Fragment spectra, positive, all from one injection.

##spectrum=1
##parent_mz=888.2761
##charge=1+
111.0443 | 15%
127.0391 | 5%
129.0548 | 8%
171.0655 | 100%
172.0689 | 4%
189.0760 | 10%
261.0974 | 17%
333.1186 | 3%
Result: C38H50NO23+; most likely C38H46O23 as [M+NH4]+. No structure assigned. Likely class: Flavonoids. Eluted at 108 s.
Peaks: 261.0974 C11H17O7+; 189.0760 C8H13O5+; 171.0655 C8H11O4+; 129.0548 C6H9O3+; 127.0391 C6H7O3+; 111.0443 C6H7O2+

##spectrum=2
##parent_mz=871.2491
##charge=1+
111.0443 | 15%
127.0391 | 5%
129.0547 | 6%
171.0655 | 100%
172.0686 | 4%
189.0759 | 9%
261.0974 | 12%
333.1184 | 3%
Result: Tentative composition C38H47O23+. Eluted at 108 s.
Peaks: 261.0974 C11H17O7+; 189.0759 C8H13O5+; 171.0655 C8H11O4+; 129.0547 C6H9O3+; 127.0391 C6H7O3+; 111.0443 C6H7O2+

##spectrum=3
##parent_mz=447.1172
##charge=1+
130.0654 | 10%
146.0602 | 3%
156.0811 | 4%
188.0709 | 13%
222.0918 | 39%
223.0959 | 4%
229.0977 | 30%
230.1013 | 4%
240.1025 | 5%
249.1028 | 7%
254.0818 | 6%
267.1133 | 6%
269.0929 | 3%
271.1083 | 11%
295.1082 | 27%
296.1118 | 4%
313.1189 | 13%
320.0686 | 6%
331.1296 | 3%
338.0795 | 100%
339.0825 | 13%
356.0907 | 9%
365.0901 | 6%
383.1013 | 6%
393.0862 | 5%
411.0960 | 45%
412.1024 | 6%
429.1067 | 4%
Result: Candidate ion formulas, none certain: C18H24ClN2O9+ (score 0.23, explains 100%). Precursor loses 2 H2O to 411.0960. Low-mass fragments fit 130.0654 C9H8N+. Eluted at 50 s.

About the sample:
Organism or sample type: Rhodococcus sp. OK269
Instrument: Q Exactive
Preparation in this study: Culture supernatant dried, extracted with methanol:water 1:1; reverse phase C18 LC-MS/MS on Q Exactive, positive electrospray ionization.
Extract: methanol-water (1:1)
Strain: Rhodococcus sp. OK269
Medium: R2A
Material: culture supernatant
Method: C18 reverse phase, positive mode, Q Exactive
Data set: Populus trees 153 microbial isolates
MassIVE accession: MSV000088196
